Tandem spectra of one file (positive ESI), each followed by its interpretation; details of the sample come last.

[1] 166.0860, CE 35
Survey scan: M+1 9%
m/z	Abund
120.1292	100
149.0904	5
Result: Tentative composition C9H12NO2+. This scan alone may not settle the call. Much of the strong signal is not assigned to this ion. RT = 14.8 min

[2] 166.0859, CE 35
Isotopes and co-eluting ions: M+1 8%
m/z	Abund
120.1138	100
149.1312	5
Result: Tentative composition C9H12NO2+. Much of the strong signal is not assigned to this ion. RT = 14.6 min

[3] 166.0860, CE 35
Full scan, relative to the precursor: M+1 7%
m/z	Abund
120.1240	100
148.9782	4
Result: Tentative composition C9H12NO2+. This scan alone may not settle the call. Much of the strong signal is not assigned to this ion. RT = 14.6 min

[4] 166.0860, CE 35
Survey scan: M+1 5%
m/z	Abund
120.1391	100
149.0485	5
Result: Tentative composition C9H12NO2+. This scan alone may not settle the call. Much of the strong signal is not assigned to this ion. RT = 14.8 min

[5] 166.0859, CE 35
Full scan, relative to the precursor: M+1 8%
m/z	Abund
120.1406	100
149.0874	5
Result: Tentative composition C9H12NO2+. This scan alone may not settle the call. Much of the strong signal is not assigned to this ion. RT = 14.7 min

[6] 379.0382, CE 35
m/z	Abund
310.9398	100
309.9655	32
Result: Reads as inorganic or metal-containing ion. This scan alone may not settle the call. RT = 13.1 min

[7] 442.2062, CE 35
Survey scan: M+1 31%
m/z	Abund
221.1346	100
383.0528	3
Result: Reads as siloxane background ion. This scan alone may not settle the call. RT = 15.1 min

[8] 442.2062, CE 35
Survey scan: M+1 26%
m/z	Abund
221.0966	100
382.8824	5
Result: Reads as siloxane background ion. This scan alone may not settle the call. RT = 15.0 min

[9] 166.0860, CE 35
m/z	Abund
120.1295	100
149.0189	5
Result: Tentative composition C9H12NO2+. This scan alone may not settle the call. Much of the strong signal is not assigned to this ion. RT = 14.8 min

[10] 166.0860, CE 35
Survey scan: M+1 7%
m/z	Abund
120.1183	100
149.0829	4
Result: Tentative composition C9H12NO2+. Much of the strong signal is not assigned to this ion. RT = 14.6 min

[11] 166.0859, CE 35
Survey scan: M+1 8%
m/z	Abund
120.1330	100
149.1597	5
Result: Tentative composition C9H12NO2+. This scan alone may not settle the call. Much of the strong signal is not assigned to this ion. RT = 14.7 min

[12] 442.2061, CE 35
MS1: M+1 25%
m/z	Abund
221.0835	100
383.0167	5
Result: Reads as siloxane background ion. This scan alone may not settle the call. RT = 14.9 min

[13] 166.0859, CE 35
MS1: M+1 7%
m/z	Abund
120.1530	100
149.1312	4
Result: Tentative composition C9H12NO2+. This scan alone may not settle the call. Much of the strong signal is not assigned to this ion. RT = 14.6 min

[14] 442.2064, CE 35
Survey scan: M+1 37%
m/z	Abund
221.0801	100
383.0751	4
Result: Reads as siloxane background ion. This scan alone may not settle the call. RT = 14.9 min

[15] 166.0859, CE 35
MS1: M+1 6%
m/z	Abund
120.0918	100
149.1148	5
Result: Tentative composition C9H12NO2+. Much of the strong signal is not assigned to this ion. RT = 14.7 min

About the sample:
Organism listed for the study: Brassica oleracea var. capitata
Acquired on: LTQ-FT (Thermo Fisher Scientific)
Sample: organism: Brassica oleracea var. capitata; tissue: leaf; cultivar: Kanroku
Project: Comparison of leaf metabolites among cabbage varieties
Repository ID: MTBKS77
